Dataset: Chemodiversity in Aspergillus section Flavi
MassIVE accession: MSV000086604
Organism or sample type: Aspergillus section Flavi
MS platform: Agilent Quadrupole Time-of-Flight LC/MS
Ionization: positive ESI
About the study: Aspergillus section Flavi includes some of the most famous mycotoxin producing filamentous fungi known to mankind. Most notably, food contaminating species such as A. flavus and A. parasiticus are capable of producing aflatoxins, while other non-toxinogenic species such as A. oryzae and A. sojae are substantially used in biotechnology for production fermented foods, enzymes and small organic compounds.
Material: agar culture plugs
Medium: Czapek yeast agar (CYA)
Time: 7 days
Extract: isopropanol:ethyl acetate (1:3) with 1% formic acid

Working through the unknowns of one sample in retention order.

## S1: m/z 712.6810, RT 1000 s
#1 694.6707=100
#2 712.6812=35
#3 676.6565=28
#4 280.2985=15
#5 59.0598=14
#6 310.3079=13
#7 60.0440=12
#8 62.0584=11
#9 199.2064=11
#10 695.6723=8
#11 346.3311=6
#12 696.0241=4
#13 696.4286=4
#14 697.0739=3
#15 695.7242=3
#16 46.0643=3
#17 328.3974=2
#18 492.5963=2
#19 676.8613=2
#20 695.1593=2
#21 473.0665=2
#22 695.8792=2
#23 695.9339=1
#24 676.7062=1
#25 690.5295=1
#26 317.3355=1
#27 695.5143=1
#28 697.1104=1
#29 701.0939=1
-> A weak lead: Cer 44:0;O4, C44H89NO5, [M+H]+. A better scan would help confirm this. Confidence 0.69.
Annotated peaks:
- m/z 712.6812 C44H90NO5+ (precursor)
- m/z 694.6707 C44H88NO4+ (H2O lost)
- m/z 676.6565 C44H86NO3+ (2 H2O lost)
- m/z 346.3311 C20H44NO3+
- m/z 280.2985 C19H38N+
- m/z 60.0440 C2H6NO+

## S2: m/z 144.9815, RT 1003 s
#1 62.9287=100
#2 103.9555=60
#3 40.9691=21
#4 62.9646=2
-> Tentative composition C2H7ClO3P+. A better scan would help confirm this. Much of the strong signal is not assigned to this ion.

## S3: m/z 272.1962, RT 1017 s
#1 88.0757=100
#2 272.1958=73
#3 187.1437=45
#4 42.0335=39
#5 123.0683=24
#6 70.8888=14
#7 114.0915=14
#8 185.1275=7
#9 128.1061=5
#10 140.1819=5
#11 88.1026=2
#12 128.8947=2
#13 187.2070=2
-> Tentative composition C13H26N3O3+. A better scan would help confirm this. Confidence 0.68.
Annotated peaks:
- m/z 272.1958 C13H26N3O3+ (precursor)
- m/z 187.1437 C9H19N2O2+ (C4H7NO lost)
- m/z 185.1275 C9H17N2O2+ (C4H9NO lost)
- m/z 128.1061 C7H14NO+
- m/z 123.0683 C7H9NO+•
- m/z 114.0915 C6H12NO+
- m/z 88.0757 C4H10NO+
- m/z 42.0335 C2H4N+

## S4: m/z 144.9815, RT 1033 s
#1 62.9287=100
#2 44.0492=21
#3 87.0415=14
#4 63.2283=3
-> Tentative composition C2H7ClO3P+. Much of the strong signal is not assigned to this ion.

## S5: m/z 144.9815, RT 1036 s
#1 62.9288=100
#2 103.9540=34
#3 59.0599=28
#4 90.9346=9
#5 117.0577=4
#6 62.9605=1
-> Reads as inorganic or metal-containing ion. Confidence 0.80.

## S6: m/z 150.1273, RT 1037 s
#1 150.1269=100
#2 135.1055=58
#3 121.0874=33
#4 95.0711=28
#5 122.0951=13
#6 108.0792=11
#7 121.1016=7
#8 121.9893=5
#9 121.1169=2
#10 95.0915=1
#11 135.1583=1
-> Composition C10H16N+; not identified further. A better scan would help confirm this.

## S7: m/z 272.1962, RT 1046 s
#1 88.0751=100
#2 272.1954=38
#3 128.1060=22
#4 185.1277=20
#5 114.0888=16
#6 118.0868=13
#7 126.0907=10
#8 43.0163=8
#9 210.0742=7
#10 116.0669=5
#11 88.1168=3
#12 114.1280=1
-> Formula candidates: C13H26N3O3+, score 0.77. If right, neutral C13H25N3O3, [M+H]+. If C13H26N3O3+: fragment formulas: 185.1277 C9H17N2O2+, 128.1060 C7H14NO+, 126.0907 C7H12NO+, 118.0868 C5H12NO2+, 88.0751 C4H10NO+.

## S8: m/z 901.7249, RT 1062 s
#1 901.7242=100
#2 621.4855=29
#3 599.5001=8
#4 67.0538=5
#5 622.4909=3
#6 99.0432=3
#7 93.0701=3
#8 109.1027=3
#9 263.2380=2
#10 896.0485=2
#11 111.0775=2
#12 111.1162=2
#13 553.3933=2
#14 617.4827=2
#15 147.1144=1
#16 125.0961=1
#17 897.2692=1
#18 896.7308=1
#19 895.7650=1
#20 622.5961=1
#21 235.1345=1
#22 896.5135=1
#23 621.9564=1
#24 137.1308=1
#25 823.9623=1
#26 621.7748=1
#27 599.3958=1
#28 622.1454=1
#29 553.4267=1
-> Ion C57H98NaO6+, likely [M+Na]+ of C57H98O6; structure open. Class: Glycerolipids. Confidence 0.76.
Annotated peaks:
- m/z 901.7242 C57H98NaO6+ (precursor)
- m/z 111.1162 C8H15+
- m/z 111.0775 C5H12NaO+
- m/z 99.0432 C5H7O2+
- m/z 93.0701 C7H9+
- m/z 67.0538 C5H7+

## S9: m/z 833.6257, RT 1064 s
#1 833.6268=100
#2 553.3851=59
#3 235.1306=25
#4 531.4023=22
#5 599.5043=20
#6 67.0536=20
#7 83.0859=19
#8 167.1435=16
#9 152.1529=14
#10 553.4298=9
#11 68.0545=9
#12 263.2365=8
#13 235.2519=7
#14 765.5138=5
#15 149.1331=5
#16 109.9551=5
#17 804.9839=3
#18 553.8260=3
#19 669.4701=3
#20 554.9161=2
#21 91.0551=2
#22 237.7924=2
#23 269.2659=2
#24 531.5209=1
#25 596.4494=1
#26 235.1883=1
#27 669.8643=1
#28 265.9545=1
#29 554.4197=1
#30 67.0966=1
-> Tentative composition C51H86NaO7+. A better scan would help confirm this. Confidence 0.71.
Candidates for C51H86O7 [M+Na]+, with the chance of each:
- CCC=CCC1C(O)CCC1CC(=O)OCC(COC(=O)CCCCCCCC=CCC=CCCCCC)OC(=O)CCCCCCCC=CCC=CCCCCC: 16%
- CCC=CCC1C(O)CCC1CC(=O)OC(COC(=O)CCCCCCCC=CCC=CCCCCC)COC(=O)CCCCCCCC=CCC=CCCCCC: 6%
- none of these: 78%
Annotated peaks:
- m/z 833.6268 C51H86NaO7+ (precursor)
- m/z 599.5043 C39H67O4+
- m/z 263.2365 C18H31O+
- m/z 235.1306 C12H20NaO3+
- m/z 167.1435 C11H19O+
- m/z 83.0859 C6H11+
- m/z 67.0536 C5H7+

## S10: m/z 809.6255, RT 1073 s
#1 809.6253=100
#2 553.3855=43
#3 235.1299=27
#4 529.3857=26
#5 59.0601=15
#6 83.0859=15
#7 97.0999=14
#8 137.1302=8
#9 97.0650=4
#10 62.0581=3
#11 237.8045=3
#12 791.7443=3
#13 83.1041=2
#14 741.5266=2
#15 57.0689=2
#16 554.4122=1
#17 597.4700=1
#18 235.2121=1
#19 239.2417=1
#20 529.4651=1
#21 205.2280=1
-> Fragments with one fitting formula: 97.0650 C6H9O+, 83.0859 C6H11+, 59.0601 C2H7N2+.

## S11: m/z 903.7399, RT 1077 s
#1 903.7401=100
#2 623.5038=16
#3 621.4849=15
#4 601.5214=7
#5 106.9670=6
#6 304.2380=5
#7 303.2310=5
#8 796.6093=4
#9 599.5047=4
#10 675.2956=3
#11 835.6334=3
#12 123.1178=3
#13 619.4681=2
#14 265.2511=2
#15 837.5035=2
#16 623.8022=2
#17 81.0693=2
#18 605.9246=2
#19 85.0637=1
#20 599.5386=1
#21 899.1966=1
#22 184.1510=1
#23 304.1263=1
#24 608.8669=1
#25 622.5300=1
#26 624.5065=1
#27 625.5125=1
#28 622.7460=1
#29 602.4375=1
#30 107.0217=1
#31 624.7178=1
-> Tentative composition C59H99O6+. Confidence 0.58.
Annotated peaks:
- m/z 903.7401 C59H99O6+ (precursor)
- m/z 623.5038 C41H67O4+
- m/z 621.4849 C41H65O4+
- m/z 619.4681 C41H63O4+
- m/z 599.5386 C40H71O3+
- m/z 599.5047 C39H67O4+
- m/z 304.2380 C20H32O2+•
- m/z 303.2310 C20H31O2+
- m/z 265.2511 C18H33O+
- m/z 85.0637 C5H9O+
- m/z 81.0693 C6H9+

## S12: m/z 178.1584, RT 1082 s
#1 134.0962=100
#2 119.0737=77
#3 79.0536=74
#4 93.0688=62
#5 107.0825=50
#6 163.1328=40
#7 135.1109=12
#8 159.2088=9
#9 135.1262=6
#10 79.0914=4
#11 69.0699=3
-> Ion C12H20N+, likely [M+H]+ of C12H19N; structure open. Confidence 0.86.
Candidates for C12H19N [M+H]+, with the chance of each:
- 1'-methylspiro[adamantane-2,2'-aziridine], CN1CC12C1CC3CC(C1)CC2C3: 10%
- 4-azatetracyclo[6.3.1.16,10.01,5]tridecane, C1CC23CC4CC(CC(C4)C2N1)C3: 4%
- 3-azatetracyclo[6.3.1.16,10.01,5]tridecane, C1C2CC3CC1CC1(CNCC31)C2: 4%
- none of these: 82%
Annotated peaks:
- m/z 134.0962 C9H12N+ (C3H8 lost)
- m/z 93.0688 C7H9+ (C5H11N lost)
- m/z 79.0536 C6H7+ (C6H13N lost)

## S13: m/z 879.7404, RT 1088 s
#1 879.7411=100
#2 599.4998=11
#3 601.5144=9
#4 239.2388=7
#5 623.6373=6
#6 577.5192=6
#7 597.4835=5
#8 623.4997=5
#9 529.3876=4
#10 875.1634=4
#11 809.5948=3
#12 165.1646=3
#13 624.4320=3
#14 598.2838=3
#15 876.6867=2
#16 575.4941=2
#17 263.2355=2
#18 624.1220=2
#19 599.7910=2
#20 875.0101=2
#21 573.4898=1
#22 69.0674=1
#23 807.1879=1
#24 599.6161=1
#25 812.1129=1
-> Tentative composition C57H99O6+. Class: Glycerolipids. Confidence 0.57.
Annotated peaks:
- m/z 879.7411 C57H99O6+ (precursor)
- m/z 623.4997 C41H67O4+
- m/z 601.5144 C39H69O4+
- m/z 599.4998 C39H67O4+
- m/z 597.4835 C39H65O4+
- m/z 577.5192 C37H69O4+
- m/z 529.3876 C33H53O5+
- m/z 263.2355 C18H31O+

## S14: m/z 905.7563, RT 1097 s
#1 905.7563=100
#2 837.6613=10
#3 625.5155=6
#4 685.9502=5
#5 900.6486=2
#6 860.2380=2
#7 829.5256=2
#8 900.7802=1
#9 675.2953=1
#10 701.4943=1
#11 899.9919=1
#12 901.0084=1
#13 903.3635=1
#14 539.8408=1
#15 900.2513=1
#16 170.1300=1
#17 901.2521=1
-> Tentative composition C59H101O6+. A better scan would help confirm this.

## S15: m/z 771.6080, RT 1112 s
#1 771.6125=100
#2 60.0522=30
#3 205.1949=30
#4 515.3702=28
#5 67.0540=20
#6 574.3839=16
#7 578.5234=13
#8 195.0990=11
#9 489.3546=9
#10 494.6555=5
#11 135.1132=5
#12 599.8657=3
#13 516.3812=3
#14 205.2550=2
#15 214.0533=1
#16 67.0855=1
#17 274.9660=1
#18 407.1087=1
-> Tentative composition C46H84NaO7+. Class: Glycerolipids. A better scan would help confirm this. Confidence 0.86.
Annotated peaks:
- m/z 771.6125 C46H84NaO7+ (precursor)
- m/z 574.3839 C32H55NaO7+•
- m/z 515.3702 C30H52NaO5+
- m/z 205.1949 C15H25+
- m/z 195.0990 C9H16NaO3+
- m/z 67.0540 C5H7+

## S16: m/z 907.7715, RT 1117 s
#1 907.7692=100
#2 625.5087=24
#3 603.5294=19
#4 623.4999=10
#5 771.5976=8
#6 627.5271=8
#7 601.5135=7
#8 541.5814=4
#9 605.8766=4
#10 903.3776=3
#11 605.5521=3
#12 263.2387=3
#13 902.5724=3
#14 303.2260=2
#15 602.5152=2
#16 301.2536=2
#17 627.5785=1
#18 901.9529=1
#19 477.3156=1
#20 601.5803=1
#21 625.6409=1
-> Tentative composition C59H103O6+.
